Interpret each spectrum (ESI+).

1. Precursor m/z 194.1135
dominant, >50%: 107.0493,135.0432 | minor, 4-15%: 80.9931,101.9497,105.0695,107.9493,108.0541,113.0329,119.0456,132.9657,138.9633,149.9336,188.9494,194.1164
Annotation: No confident match or formula. Eluted at 128 s.

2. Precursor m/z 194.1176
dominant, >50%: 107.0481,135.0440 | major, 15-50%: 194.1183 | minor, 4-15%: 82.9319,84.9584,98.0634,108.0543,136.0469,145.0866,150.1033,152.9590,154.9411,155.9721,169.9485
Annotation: Ion formula C11H16NO2+; adduct and structure open. A better scan would help confirm this. Eluted at 131 s.
Fragment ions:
107.0481: C7H7O+ (C4H9NO lost)
135.0440: C8H7O2+ (C3H9N lost)
194.1183: precursor
Candidates, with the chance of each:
(4-carboxyphenyl)methyl-trimethylazanium, C[N+](C)(C)Cc1ccc(C(=O)O)cc1 as [M]+ 0.13
2-phenyl-2-(trimethylazaniumyl)acetate, C[N+](C)(C)C(C(=O)[O-])c1ccccc1 as [M+H]+ 0.03
C[N+](C)(C)CC(=O)c1ccc(O)cc1 as [M]+ (in silico) 0.03
not listed 0.81

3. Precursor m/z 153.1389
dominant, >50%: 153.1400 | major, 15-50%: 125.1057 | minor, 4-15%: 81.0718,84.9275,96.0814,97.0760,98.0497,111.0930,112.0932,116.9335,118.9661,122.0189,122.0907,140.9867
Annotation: Tentative composition C9H17N2+. Eluted at 135 s.

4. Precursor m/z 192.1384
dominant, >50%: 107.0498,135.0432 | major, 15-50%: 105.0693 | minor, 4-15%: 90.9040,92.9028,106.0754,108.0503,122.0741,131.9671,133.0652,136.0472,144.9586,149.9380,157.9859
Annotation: Tentative composition C12H18NO+. A better scan would help confirm this. Some main peaks are unassigned, so the spectrum may be mixed. Eluted at 137 s.

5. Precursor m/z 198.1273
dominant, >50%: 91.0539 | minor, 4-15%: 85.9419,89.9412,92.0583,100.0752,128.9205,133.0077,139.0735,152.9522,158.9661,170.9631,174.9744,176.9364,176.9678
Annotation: Tentative composition C14H16N+. Eluted at 156 s.
Fragment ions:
91.0539: C7H7+

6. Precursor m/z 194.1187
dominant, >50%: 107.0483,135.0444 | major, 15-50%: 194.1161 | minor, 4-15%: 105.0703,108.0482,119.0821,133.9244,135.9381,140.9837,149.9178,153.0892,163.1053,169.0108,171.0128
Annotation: Tentative composition C11H16NO2+. Eluted at 163 s.
Fragment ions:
105.0703: C8H9+ (C3H7NO2 lost)
107.0483: C7H7O+ (C4H9NO lost)
135.0444: C8H7O2+ (C3H9N lost)
194.1161: precursor

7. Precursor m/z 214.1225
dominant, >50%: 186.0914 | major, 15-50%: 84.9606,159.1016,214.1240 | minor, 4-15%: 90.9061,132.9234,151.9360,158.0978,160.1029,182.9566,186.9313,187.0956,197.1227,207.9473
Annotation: Tentative composition C14H16NO+. Eluted at 173 s.
Fragment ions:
186.0914: C12H12NO+ (C2H4 lost)
214.1240: precursor

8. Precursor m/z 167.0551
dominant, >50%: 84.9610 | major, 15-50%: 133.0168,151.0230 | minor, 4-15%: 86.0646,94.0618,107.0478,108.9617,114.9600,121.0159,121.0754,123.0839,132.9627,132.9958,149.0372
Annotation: Tentative composition C5H11O6+. Some main peaks are unassigned, so the spectrum may be mixed. Eluted at 175 s.

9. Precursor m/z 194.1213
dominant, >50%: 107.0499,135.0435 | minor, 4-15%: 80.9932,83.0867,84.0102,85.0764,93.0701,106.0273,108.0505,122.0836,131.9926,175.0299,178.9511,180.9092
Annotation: Not annotated. Eluted at 177 s.

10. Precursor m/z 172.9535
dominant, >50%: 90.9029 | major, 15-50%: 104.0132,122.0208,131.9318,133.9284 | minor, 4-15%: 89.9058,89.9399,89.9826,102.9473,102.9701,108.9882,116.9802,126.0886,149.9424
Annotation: Likely inorganic or metal-containing ion. Eluted at 180 s.

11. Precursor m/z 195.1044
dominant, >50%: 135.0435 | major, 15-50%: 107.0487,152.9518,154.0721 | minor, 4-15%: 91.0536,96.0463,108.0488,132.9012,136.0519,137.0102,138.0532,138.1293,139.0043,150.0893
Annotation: No confident match or formula. Eluted at 184 s.

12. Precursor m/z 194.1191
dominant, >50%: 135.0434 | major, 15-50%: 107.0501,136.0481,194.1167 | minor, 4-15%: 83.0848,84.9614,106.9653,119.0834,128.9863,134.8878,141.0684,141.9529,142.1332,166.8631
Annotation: By mass alone: 107.0501 C7H7O+. Eluted at 193 s.

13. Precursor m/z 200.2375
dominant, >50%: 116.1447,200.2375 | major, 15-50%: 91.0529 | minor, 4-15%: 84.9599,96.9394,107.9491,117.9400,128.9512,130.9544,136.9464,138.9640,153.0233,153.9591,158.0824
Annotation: Tentative composition C13H30N+. Eluted at 230 s.

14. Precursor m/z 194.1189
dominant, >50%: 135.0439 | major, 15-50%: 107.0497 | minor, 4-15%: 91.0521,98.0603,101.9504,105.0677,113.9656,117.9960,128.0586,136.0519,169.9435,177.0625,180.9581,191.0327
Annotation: Tentative composition C11H16NO2+. A better scan would help confirm this. Eluted at 257 s.
Fragment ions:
98.0603: C5H8NO+ (C6H8O lost)
107.0497: C7H7O+ (C4H9NO lost)
135.0439: C8H7O2+ (C3H9N lost)
136.0519: C8H8O2+•

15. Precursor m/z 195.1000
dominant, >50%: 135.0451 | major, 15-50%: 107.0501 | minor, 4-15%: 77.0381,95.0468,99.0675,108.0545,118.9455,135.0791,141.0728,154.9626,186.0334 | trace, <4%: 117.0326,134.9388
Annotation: By mass alone: 77.0381 C6H5+. Eluted at 269 s.

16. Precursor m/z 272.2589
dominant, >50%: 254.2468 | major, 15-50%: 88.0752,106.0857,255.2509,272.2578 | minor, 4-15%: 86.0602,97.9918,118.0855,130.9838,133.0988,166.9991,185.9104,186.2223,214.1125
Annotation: Likely formula C16H33NO2 ([M+H]+, ion C16H34NO2+). Eluted at 272 s.
Fragment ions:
86.0602: C4H8NO+
88.0752: C4H10NO+
106.0857: C4H12NO2+
118.0855: C5H12NO2+
186.2223: C12H28N+ (C4H6O2 lost)
254.2468: C16H32NO+ (H2O lost)
272.2578: precursor

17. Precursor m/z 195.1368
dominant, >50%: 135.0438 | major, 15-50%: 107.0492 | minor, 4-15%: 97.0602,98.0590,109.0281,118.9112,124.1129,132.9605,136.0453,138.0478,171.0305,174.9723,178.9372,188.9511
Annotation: Tentative composition C12H19O2+. A better scan would help confirm this. Some main peaks are unassigned, so the spectrum may be mixed. Eluted at 281 s.

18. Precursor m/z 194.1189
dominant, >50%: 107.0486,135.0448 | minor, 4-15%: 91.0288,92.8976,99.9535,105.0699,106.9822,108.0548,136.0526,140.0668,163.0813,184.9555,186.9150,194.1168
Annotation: Ion formula C11H16NO2+; adduct and structure open. A better scan would help confirm this. Eluted at 285 s.
Fragment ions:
105.0699: C8H9+ (C3H7NO2 lost)
107.0486: C7H7O+ (C4H9NO lost)
135.0448: C8H7O2+ (C3H9N lost)
194.1168: precursor
Candidates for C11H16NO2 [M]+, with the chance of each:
(4-carboxyphenyl)methyl-trimethylazanium, C[N+](C)(C)Cc1ccc(C(=O)O)cc1 0.24
not listed 0.76

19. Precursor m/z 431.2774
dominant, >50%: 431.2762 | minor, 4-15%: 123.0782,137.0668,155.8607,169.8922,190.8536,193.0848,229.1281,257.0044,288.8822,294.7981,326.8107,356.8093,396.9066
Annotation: Ion formula C24H40NaO5+; adduct and structure open. A better scan would help confirm this. Eluted at 292 s.

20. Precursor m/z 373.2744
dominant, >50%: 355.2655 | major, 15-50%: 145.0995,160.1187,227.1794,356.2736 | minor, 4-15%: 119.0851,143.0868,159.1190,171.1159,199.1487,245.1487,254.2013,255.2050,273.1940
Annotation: Ion formula C24H37O3+; adduct and structure open. Eluted at 292 s.

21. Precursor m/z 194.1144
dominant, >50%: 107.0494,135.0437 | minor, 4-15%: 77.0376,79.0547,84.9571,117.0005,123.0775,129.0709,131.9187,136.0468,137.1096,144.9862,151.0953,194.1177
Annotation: Unknown. Eluted at 301 s.

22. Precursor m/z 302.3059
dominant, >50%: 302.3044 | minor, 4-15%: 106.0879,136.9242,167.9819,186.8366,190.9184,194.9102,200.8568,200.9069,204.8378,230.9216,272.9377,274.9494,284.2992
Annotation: Tentative composition C18H40NO2+. Eluted at 305 s.

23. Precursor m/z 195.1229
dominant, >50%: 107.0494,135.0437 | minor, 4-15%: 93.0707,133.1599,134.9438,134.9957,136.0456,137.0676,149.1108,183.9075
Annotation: By mass alone: 93.0707 C7H9+. Eluted at 327 s.

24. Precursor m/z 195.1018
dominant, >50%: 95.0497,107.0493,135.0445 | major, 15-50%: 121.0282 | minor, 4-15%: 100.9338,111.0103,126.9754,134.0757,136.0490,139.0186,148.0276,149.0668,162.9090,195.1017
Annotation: Likely formula C11H14O3 ([M+H]+, ion C11H15O3+). A better scan would help confirm this. Eluted at 330 s.
Fragment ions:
95.0497: C6H7O+
107.0493: C7H7O+ (C4H8O2 lost)
121.0282: C7H5O2+ (C4H10O lost)
135.0445: C8H7O2+ (C3H8O lost)
195.1017: precursor

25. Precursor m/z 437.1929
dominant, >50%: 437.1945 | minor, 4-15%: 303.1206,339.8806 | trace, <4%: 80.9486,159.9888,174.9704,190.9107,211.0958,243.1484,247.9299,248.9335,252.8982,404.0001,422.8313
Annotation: Tentative composition C24H30NaO6+. Eluted at 332 s.

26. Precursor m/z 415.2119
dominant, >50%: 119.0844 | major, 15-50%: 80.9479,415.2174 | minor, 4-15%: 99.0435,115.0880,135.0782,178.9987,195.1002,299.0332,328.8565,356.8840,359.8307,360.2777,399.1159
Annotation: Tentative composition C24H31O6+. Eluted at 332 s.

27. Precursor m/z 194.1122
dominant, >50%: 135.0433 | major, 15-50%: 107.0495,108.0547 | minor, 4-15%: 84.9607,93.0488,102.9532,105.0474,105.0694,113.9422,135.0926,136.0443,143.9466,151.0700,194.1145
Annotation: Unassigned. Eluted at 339 s.

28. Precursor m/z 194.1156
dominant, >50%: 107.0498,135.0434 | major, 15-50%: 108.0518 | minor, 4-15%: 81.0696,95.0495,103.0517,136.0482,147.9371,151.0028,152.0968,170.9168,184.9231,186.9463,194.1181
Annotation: By mass alone: 81.0696 C6H9+. Eluted at 341 s.

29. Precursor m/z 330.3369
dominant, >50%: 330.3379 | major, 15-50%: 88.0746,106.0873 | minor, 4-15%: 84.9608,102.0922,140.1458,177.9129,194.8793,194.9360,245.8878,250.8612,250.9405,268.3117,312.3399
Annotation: Tentative composition C20H44NO2+. Eluted at 345 s.

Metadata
Acquired on: maXis
Run type: blank
Method: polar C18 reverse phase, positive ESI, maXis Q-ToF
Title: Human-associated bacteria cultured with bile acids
